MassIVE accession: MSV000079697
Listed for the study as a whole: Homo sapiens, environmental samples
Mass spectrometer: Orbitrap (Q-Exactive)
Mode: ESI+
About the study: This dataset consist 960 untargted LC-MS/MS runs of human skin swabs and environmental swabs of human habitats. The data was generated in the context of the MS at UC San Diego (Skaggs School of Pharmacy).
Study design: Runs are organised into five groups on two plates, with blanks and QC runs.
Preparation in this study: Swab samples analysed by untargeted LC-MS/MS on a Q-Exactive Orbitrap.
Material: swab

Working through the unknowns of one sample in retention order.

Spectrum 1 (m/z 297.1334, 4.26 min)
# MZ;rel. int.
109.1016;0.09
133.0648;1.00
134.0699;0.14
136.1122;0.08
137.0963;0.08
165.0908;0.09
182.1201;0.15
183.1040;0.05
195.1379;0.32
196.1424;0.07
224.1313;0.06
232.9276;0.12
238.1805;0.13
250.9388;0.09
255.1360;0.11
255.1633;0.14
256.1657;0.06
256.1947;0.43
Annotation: Assigned ions: 195.1379 C12H19O2+, 165.0908 C10H13O2+, 137.0963 C9H13O+, 133.0648 C9H9O+, 109.1016 C8H13+. Tentative composition C15H21O6+.

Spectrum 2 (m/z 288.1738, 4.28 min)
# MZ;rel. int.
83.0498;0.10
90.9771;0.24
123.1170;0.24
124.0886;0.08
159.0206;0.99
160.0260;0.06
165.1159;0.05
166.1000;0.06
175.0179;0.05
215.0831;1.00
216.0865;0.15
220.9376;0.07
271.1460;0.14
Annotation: Fragments with one fitting formula: 83.0498 C5H7O+. Candidate ion formulas, none certain: C14H27NO3P+ (67% of fragment height). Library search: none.

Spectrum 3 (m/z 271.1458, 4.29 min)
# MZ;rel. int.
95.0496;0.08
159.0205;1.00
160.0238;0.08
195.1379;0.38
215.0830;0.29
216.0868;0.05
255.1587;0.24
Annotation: Mass differences fit C4H8 to 215.0830. Fragment formulas: 215.0830 C10H16O3P+, 159.0205 C6H8O3P+. Ion C14H24O3P+, likely [M+H]+ of C14H23O3P; structure open. Likely class: Benzene and substituted derivatives.
Structure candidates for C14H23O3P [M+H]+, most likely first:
  bis(2-methylpropyl) phenyl phosphite, CC(C)COP(OCC(C)C)Oc1ccccc1 5%
  dibutyl phenyl phosphite, CCCCOP(OCCCC)Oc1ccccc1 5%
  not listed 90%

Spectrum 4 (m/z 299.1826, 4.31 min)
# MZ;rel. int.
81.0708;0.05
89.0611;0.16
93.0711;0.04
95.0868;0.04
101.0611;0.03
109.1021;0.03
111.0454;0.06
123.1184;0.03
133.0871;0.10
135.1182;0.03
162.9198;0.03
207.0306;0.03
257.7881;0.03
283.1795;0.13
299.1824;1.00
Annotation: Composition C14H28NaO5+; not identified further. Another ion of the same compound would help confirm this.

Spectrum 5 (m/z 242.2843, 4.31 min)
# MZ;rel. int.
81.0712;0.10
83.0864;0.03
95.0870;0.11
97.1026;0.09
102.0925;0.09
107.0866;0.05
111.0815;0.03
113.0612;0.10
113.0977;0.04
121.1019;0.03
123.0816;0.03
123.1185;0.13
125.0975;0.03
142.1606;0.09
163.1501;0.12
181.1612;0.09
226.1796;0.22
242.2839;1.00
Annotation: Composition C16H36N+; not identified further. This scan alone may not settle the call.

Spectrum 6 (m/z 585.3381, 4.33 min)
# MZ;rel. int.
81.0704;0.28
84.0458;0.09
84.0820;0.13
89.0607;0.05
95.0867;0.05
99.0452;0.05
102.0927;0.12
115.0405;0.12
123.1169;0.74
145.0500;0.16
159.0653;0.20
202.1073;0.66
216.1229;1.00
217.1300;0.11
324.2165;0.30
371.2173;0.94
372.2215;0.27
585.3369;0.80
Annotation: Tentative composition C29H49N2O10+.

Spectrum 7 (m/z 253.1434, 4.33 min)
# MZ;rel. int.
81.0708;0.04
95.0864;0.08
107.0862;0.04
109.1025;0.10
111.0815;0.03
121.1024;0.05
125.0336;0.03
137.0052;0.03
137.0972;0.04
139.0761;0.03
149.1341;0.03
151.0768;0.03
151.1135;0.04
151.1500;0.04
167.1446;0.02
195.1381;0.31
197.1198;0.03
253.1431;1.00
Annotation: Mass differences fit C5H8O4 to 121.1024, C6H10O4 to 107.0862. Ion C14H21O4+, likely [M+H]+ of C14H20O4; structure open. This scan alone may not settle the call.
Structure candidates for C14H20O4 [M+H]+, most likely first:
  ethyl 7-(3,5-dioxocyclopenten-1-yl)heptanoate, CCOC(=O)CCCCCCC1=CC(=O)CC1=O 7%
  CCOC(=O)CCCCCCC1C(=O)C=CC1=O (in silico) 6%
  not listed 87%

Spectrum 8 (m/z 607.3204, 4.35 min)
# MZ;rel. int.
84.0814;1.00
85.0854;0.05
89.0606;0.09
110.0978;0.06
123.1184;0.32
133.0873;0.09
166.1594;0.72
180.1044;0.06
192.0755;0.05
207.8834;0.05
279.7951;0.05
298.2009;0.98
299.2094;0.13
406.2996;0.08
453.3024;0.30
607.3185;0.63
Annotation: Fragments with one fitting formula: 166.1594 C11H20N+, 89.0606 C4H9O2+, 84.0814 C5H10N+. Commonly read as 84.0814 (lysine or pipecolate immonium), though other structures fit. No confident formula. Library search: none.

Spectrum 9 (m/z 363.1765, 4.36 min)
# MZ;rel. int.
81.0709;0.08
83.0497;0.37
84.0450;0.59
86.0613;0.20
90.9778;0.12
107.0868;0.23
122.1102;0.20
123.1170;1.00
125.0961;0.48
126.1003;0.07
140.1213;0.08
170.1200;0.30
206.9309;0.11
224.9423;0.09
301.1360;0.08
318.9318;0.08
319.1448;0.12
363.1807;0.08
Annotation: Fragments with one fitting formula: 84.0450 C4H6NO+, 83.0497 C5H7O+, 81.0709 C6H9+. Commonly read as 84.0450 (glutamate or glutamine fragment), though other structures fit. Candidate ion formulas, none certain: C15H27N2O8+ (48% of fragment height). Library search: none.

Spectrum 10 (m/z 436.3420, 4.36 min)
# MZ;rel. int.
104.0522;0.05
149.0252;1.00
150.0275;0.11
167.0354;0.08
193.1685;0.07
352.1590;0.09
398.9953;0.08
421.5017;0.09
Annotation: Composition C26H46NO4+; not identified further. This scan alone may not settle the call.

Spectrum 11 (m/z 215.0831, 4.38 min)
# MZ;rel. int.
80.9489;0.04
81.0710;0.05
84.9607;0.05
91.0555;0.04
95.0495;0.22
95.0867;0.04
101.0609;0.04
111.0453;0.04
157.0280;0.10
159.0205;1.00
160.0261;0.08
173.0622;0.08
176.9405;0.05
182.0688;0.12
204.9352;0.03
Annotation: Mass differences fit C4H8 to 159.0205. Fragments with one fitting formula: 95.0495 C6H7O+. No confident formula. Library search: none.

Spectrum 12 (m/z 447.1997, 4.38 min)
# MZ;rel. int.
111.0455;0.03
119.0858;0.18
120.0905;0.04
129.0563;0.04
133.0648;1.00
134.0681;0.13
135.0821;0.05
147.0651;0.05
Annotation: Fragments: 147.0651 C6H11O4+, 133.0648 C9H9O+, 119.0858 C9H11+. Ion C24H31O8+, likely [M+H]+ of C24H30O8; structure open. Likely class: Benzene and substituted derivatives.

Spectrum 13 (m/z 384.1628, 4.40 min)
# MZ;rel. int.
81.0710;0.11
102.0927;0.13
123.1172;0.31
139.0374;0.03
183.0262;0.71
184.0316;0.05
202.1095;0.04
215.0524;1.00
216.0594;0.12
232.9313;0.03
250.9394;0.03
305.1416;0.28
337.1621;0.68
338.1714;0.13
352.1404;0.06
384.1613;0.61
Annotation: Candidate ion formulas, none certain: C22H26NO3S+ (68% of fragment height). If right, neutral C22H25NO3S, [M+H]+. If C22H26NO3S+: assigned ions: 215.0524 C13H11OS+, 183.0262 C12H7S+, 102.0927 C5H12NO+, 81.0710 C6H9+. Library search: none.

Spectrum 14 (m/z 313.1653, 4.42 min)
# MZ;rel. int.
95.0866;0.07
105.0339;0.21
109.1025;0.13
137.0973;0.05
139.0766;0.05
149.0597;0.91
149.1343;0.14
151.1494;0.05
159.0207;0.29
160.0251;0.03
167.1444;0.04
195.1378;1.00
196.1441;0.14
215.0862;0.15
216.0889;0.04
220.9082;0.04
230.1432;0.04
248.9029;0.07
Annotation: Fragments: 195.1378 C12H19O2+, 149.0597 C9H9O2+. Ion C16H25O6+, likely [M+H]+ of C16H24O6; structure open.
Structure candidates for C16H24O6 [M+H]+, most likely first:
  2-[2-[2-(2-methoxyethoxy)ethoxy]ethoxy]ethyl benzoate, COCCOCCOCCOCCOC(=O)c1ccccc1 30%
  not listed 70%

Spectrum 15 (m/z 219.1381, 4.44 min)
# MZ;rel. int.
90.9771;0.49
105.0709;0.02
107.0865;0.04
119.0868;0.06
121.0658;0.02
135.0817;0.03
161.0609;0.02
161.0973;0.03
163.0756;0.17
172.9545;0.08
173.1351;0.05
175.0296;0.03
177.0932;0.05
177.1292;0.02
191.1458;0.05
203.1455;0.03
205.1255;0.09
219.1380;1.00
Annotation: Mass differences fit C4H8 to 163.0756. Composition C14H19O2+; not identified further. This scan alone may not settle the call.
